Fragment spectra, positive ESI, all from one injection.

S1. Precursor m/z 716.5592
325.3675 30
339.3622 249 C23H47O+
364.3486 41
378.3293 999
378.9499 53
392.3347 144
575.6240 21
698.7235 169
Interpretation: Likely formula C40H78NO7P ([M+H]+, ion C40H79NO7P+). A better scan would help confirm this. (p = 0.93). Eluted at 3554 s.

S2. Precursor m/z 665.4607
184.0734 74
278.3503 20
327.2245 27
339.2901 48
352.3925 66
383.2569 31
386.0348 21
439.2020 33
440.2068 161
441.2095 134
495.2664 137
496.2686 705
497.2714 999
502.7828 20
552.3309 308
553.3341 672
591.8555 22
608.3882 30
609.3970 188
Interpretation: Best ion formula, uncertain: C42H64O4P+. The selected precursor is its M+2 isotope peak. Eluted at 3558 s.

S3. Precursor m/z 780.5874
91.0543 81 C7H7+
93.0700 104 C7H9+
95.0856 140 C7H11+
97.1013 37
105.0698 78 C8H9+
107.0855 86 C8H11+
109.1012 72 C8H13+
117.0699 37
118.1227 57 C6H16NO+
119.0856 94 C9H11+
121.1012 117 C9H13+
131.0856 54 C10H11+
133.1012 81 C10H13+
135.1168 57 C10H15+
145.1009 61 C11H13+
146.9816 100
147.1167 53 C11H15+
159.1167 40
184.0732 999 C5H15NO4P+
266.2840 41 C18H36N+
294.3152 75 C20H40N+
295.3186 69
356.2941 94 C24H38NO+
363.2885 41 C23H39O3+
364.2607 59
387.2893 229 C25H39O3+
388.2925 445
389.2961 287
390.2755 62 C20H41NO4P+
391.3207 316 C25H43O3+
392.2917 71
393.2957 97
394.2979 46
417.3360 281 C27H45O3+
597.4838 41
639.5716 203 C43H75O3+
Interpretation: Best ion formula, uncertain: C45H83NO7P+. A better scan would help confirm this. (p = 0.74). Eluted at 3574 s.

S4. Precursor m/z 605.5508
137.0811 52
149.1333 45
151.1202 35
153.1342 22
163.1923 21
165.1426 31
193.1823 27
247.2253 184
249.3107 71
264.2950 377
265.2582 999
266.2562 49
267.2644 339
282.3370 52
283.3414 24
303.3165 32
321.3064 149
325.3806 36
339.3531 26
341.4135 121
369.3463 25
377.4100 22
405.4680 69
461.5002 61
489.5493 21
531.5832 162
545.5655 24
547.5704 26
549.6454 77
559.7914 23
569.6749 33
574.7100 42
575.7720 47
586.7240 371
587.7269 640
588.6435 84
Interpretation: Best ion formula, uncertain: C39H73O4+. Eluted at 3588 s.

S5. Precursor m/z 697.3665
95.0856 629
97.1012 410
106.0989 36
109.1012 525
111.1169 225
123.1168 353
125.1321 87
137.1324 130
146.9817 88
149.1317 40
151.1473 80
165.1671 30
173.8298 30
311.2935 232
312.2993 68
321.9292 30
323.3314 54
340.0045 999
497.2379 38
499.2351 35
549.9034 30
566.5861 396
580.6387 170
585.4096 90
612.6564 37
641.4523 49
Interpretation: Low-mass fragments fit 137.1324 C10H17+, 125.1321 C9H17+, 123.1168 C9H15+, 111.1169 C8H15+, 109.1012 C8H13+, 97.1012 C7H13+, 95.0856 C7H11+. No formula scored well. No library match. Eluted at 3602 s.

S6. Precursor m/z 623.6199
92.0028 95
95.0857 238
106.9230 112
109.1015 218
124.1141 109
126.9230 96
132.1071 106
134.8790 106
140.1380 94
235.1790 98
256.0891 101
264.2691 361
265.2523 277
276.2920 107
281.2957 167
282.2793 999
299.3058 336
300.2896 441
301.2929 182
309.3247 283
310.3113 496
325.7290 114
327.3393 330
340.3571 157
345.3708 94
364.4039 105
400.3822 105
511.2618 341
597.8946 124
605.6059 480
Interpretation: Mass differences fit H2O to 605.6059. Low-mass fragments fit 109.1015 C8H13+, 95.0857 C7H11+. Candidate ion formulas, none certain: C38H79N4O2+, score 0.16. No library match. Eluted at 3604 s.

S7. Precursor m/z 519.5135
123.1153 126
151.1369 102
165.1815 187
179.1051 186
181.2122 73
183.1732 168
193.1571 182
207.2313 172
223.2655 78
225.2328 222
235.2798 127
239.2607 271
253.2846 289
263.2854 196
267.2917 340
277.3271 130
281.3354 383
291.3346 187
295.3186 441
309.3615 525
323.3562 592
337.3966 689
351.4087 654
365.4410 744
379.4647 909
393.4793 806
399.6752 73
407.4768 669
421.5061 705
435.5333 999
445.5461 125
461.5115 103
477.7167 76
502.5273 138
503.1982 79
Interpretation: Best ion formula, uncertain: C35H67O2+. A better scan would help confirm this. Much of the strong signal is not assigned to this ion. Eluted at 3621 s.

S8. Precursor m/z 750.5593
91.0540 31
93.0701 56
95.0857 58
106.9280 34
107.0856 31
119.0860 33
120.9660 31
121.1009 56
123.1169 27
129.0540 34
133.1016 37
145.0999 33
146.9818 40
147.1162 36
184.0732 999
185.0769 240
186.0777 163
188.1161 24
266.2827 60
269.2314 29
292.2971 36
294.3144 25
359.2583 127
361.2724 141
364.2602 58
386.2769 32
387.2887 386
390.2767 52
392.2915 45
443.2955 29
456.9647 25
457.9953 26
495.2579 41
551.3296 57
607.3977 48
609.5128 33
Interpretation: Low-mass fragments fit 121.1009 C9H13+, 95.0857 C7H11+, 93.0701 C7H9+. No formula scored well. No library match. Eluted at 3621 s.

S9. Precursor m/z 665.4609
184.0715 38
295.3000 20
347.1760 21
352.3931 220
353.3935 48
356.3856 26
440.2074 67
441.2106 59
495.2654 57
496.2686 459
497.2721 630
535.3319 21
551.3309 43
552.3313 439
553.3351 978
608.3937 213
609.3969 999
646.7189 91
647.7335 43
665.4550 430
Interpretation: Best ion formula, uncertain: C42H64O4P+. The selected precursor is its M+2 isotope peak. Eluted at 3624 s.

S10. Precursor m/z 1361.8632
388.1211 12
730.2334 6
996.7324 137
997.7341 21
1158.7845 51 C60H113NNaO18+
1159.7854 8
1361.8644 999 C68H126N2NaO23+ (precursor)
Interpretation: Likely formula C68H126N2O23 ([M+Na]+, ion C68H126N2NaO23+). (p = 0.85). Eluted at 3631 s.
Ranked candidates for C68H126N2O23 [M+Na]+: Gb4Cer d18:1/24:0, CCCCCCCCCCCCCC=CC(O)C(COC1OC(CO)C(OC2OC(CO)C(OC3OC(CO)C(O)C(OC4OC(CO)C(O)C(O)C4NC(C)=O)C3O)C(O)C2O)C(O)C1O)NC(=O)CCCCCCCCCCCCCCCCCCCCCCC, p=12%; other, p=88%

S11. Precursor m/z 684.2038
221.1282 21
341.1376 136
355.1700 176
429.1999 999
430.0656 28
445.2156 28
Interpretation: Reads as siloxane background ion. A better scan would help confirm this. (p = 0.93). Eluted at 3633 s.

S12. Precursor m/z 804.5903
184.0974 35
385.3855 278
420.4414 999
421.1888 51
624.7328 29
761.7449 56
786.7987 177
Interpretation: Composition C47H83NO7P+; not identified further. A better scan would help confirm this. Much of the strong signal is not assigned to this ion. Eluted at 3636 s.

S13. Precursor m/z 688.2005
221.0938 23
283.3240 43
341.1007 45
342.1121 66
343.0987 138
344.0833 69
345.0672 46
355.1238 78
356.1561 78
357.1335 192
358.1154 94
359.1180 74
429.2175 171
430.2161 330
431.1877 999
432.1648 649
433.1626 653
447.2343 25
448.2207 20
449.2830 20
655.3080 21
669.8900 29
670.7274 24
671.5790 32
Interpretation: Candidate ion formulas, none certain: C29H39NO16P+, score 0.14. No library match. Eluted at 3639 s.

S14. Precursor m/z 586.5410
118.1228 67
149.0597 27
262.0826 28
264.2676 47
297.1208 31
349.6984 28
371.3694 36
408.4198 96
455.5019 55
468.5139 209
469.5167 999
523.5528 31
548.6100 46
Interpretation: Best ion formula, uncertain: C35H72NO5+. A better scan would help confirm this. Eluted at 3641 s.

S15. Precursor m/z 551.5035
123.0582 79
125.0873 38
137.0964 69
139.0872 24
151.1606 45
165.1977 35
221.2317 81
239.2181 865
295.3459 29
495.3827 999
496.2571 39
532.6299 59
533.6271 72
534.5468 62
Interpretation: Composition C35H67O4+; not identified further. A better scan would help confirm this. Eluted at 3643 s.

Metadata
Species: Homo sapiens
Mass spectrometer: LTQ Orbitrap Velos
Time: 48 h
Material: primary lung fibroblasts
Method: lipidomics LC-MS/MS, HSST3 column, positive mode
Treatment: icMERS-CoV infection
Project: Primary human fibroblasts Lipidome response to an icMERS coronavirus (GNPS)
